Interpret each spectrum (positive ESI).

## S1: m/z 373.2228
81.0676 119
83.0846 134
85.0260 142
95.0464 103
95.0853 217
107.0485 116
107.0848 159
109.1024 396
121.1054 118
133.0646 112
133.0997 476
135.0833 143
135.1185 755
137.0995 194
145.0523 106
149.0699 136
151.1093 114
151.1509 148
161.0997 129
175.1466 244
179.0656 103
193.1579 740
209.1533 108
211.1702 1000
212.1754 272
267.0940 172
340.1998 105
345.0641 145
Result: The ion is C19H33O7+. This scan alone may not settle the call. Eluted at 3.0 min.

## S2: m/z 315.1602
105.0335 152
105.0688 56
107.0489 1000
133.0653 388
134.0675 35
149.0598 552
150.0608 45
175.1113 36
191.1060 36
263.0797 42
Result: Likely Platyphyllonol, O=C(CCc1ccc(O)cc1)CC(O)CCc1ccc(O)cc1 or a close isomer (C19H22O4, [M+H]+). Likely class: Diarylheptanoids. Estimated probability 0.82. Eluted at 3.0 min.
Ranked candidates for C19H22O4 [M+H]+: Platyphyllonol, O=C(CCc1ccc(O)cc1)CC(O)CCc1ccc(O)cc1, p=0.36; other, p=0.64
Peak formulas, by exact mass: 149.0598 C9H9O2+ loss of C10H14O2; 133.0653 C9H9O+ loss of C10H14O3; 107.0489 C7H7O+; 105.0335 C7H5O+

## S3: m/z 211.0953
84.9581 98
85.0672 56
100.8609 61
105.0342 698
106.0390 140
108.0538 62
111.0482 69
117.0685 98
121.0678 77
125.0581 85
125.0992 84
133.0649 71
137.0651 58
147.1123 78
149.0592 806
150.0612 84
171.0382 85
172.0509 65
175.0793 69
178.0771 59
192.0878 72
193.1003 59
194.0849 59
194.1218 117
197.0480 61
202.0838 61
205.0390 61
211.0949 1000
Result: Ion formula probably C9H16NaO4+. This scan alone may not settle the call. Eluted at 3.0 min.

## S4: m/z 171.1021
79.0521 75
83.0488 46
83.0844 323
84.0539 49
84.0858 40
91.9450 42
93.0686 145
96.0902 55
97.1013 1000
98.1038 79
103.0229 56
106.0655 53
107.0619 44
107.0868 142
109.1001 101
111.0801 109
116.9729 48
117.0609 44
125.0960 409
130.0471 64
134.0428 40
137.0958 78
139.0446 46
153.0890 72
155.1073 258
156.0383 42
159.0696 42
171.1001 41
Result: The ion is C9H15O3+. This scan alone may not settle the call. Estimated probability 0.98. Eluted at 3.0 min.
Peak formulas, by exact mass: 171.1001 C9H15O3+ precursor; 125.0960 C8H13O+ loss of CH2O2; 111.0801 C7H11O+ loss of C2H4O2; 97.1013 C7H13+ loss of C2H2O3; 83.0488 C5H7O+ loss of C4H8O2

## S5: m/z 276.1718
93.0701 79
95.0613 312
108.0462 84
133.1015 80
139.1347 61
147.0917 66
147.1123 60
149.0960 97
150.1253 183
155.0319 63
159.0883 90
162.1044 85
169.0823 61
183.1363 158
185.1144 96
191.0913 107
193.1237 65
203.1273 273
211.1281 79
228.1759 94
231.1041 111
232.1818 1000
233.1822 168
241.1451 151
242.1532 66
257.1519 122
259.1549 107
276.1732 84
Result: Ion C15H22N3O2+, likely [M+H]+ of C15H21N3O2; structure open. This scan alone may not settle the call. Estimated probability 0.73. Eluted at 3.0 min.
Peak formulas, by exact mass: 276.1732 C15H22N3O2+ precursor; 257.1519 C15H19N3O+•; 232.1818 C14H22N3+ loss of CO2; 149.0960 C10H13O+ loss of C5H9N3O; 147.1123 C6H15N2O2+ loss of C9H7N; 147.0917 C9H11N2+ loss of C6H11NO2; 133.1015 C10H13+ loss of C5H9N3O2; 95.0613 C5H7N2+ loss of C10H15NO2; 93.0701 C7H9+ loss of C8H13N3O2

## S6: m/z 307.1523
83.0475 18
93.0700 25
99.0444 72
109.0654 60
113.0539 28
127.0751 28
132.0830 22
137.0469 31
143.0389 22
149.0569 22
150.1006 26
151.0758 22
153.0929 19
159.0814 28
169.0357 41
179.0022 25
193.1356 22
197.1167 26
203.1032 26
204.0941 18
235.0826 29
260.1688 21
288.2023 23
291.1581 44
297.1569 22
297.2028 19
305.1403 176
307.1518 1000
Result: Ion formula probably C15H24NaO5+. This scan alone may not settle the call. Eluted at 3.0 min.

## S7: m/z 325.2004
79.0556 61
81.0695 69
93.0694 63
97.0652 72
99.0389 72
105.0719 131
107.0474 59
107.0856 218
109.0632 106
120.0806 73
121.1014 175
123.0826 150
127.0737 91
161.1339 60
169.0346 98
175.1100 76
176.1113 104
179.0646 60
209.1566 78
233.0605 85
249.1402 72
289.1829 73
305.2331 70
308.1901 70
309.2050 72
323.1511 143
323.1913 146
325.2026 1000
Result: By mass alone: 121.1014 C9H13+, 120.0806 C8H10N+, 107.0856 C8H11+, 97.0652 C6H9O+, 93.0694 C7H9+, 81.0695 C6H9+. Commonly read as 120.0806 (phenylalanine immonium), though other structures fit. No confident formula. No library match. Eluted at 3.1 min.

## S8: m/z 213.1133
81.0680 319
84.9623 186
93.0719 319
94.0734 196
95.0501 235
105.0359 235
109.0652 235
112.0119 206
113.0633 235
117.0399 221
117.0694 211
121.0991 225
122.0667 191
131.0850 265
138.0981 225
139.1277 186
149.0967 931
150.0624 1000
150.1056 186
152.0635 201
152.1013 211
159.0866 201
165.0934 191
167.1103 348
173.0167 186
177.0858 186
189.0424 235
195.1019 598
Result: Precursor loses H2O to 195.1019, CH2O2 + H2O to 149.0967. By mass alone: 149.0967 C10H13O+, 109.0652 C7H9O+. No confident formula. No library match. Eluted at 3.1 min.

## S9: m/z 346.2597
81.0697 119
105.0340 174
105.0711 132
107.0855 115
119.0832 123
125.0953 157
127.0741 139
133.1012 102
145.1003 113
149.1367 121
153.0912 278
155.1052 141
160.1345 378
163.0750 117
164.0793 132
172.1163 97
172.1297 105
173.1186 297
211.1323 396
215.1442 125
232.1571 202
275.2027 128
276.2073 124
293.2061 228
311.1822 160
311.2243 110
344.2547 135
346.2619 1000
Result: By mass alone: 133.1012 C10H13+, 107.0855 C8H11+, 81.0697 C6H9+. No confident formula. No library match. Eluted at 3.1 min.

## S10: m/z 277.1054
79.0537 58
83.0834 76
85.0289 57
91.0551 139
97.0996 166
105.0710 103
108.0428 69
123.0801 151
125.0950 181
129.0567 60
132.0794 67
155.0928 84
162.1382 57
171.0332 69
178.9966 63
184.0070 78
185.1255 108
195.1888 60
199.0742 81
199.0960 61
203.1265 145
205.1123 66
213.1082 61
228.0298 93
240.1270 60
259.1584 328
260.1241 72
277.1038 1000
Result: By mass alone: 155.0928 C6H11N4O+, 85.0289 C4H5O2+, 79.0537 C6H7+. No confident formula. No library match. Eluted at 3.2 min.

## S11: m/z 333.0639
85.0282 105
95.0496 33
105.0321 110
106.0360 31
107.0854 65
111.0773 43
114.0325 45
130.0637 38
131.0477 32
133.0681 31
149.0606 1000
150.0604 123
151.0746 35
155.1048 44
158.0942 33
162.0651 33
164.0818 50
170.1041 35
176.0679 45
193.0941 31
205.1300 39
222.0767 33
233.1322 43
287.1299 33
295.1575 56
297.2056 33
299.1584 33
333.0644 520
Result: Tentatively Sulfadimethoxine, COc1cc(NS(=O)(=O)c2ccc(N)cc2)nc(OC)n1 (C12H14N4O4S, [M+Na]+). Likely class: Benzene and substituted derivatives. Another ion of the same compound would help confirm this. Estimated probability 0.57. Eluted at 3.2 min.
Peak formulas, by exact mass: 333.0644 C12H14N4NaO4S+ precursor; 176.0679 C8H11NNaO2+ loss of C4H3N3O2S; 164.0818 C8H10N3O+ loss of C4H4NNaO3S; 149.0606 C9H9O2+ loss of C3H5N4NaO2S; 114.0325 C6H5NNa+; 107.0854 C8H11+; 85.0282 C4H5O2+

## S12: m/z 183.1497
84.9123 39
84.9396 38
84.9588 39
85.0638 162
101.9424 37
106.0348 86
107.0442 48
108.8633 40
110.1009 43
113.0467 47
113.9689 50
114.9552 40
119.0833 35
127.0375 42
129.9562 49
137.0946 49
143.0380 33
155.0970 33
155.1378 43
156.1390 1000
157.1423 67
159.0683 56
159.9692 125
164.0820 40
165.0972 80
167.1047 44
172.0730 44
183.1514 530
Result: Precursor loses HCN to 156.1390. By mass alone: 156.1390 C9H18NO+. No confident formula. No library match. Eluted at 3.2 min.

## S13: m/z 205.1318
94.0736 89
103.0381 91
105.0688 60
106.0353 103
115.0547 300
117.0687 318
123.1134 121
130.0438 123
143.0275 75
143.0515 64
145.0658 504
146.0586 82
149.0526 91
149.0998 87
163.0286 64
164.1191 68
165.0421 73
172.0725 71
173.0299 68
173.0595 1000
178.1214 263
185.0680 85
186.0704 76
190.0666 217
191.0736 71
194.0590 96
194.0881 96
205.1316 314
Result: Ion formula probably C10H18N2NaO+. Another ion of the same compound would help confirm this. Much of the strong signal is not assigned to this ion. Eluted at 3.2 min.

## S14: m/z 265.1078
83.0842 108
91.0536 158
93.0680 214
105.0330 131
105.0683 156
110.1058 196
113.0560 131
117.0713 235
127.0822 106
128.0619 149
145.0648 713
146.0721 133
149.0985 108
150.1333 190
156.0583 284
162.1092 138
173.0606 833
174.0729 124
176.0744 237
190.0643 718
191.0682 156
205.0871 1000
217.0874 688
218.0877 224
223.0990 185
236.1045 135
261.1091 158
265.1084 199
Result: The ion is C14H17O5+. Eluted at 3.2 min.

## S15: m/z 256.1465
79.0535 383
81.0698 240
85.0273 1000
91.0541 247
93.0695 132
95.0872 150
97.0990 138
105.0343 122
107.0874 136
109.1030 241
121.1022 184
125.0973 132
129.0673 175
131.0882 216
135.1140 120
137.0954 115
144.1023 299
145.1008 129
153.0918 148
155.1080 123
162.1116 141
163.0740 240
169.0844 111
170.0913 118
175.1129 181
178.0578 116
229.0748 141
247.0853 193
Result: By mass alone: 93.0695 C7H9+, 91.0541 C7H7+, 81.0698 C6H9+. Commonly read as 91.0541 (benzyl or tropylium), though other structures fit. No confident formula. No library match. Eluted at 3.2 min.

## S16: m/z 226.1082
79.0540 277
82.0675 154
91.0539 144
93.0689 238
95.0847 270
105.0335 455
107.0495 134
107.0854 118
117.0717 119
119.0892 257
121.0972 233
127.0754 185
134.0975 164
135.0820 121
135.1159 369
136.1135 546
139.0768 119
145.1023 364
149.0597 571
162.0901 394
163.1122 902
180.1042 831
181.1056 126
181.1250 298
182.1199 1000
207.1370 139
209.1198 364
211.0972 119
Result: The ion is C11H16NO4+. This scan alone may not settle the call. Eluted at 3.2 min.

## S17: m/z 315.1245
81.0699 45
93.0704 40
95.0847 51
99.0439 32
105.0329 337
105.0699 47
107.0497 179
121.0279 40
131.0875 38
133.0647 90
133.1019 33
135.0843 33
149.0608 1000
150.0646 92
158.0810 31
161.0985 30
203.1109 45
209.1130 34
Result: [M+H]+ of C18H18O5; a weak lead is Diethylene glycol dibenzoate, O=C(OCCOCCOC(=O)c1ccccc1)c1ccccc1 or something close to it. This scan alone may not settle the call. Estimated probability 0.59. Eluted at 3.2 min.
Ranked candidates for C18H18O5 [M+H]+: Diethylene glycol dibenzoate, O=C(OCCOCCOC(=O)c1ccccc1)c1ccccc1, p=0.46; other, p=0.54
Peak formulas, by exact mass: 149.0608 C9H9O2+ loss of C9H10O3; 133.0647 C9H9O+ loss of C9H10O4; 121.0279 C7H5O2+ loss of C11H14O3; 107.0497 C7H7O+; 105.0699 C8H9+; 105.0329 C7H5O+; 95.0847 C7H11+; 81.0699 C6H9+

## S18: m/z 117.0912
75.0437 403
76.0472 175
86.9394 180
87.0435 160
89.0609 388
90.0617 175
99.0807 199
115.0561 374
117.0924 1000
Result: Ion C6H13O2+, likely [M+H]+ of C6H12O2; structure open. Eluted at 3.3 min.

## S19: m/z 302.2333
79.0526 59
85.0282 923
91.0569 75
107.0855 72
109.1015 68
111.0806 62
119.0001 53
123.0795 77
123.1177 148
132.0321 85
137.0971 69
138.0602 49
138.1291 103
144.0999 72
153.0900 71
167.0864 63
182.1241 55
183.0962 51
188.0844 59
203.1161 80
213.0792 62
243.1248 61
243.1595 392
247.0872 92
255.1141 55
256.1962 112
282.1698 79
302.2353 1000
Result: Precursor loses C3H9N to 243.1595. By mass alone: 111.0806 C7H11O+, 109.1015 C8H13+, 85.0282 C4H5O2+. Ranked ion formulas (unconfirmed): C16H32NO4+ 0.28. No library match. Eluted at 3.3 min.

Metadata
Sample origin: Homo sapiens
MS platform: maXis
Preparation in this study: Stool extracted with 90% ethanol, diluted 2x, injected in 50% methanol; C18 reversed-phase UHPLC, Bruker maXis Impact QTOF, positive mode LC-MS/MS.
Sample: clinical group: rotavirus vaccine responder; material: stool; cesarean delivery: No; extract: 90% ethanol; treatment: antibiotic use: <1 month
Dataset: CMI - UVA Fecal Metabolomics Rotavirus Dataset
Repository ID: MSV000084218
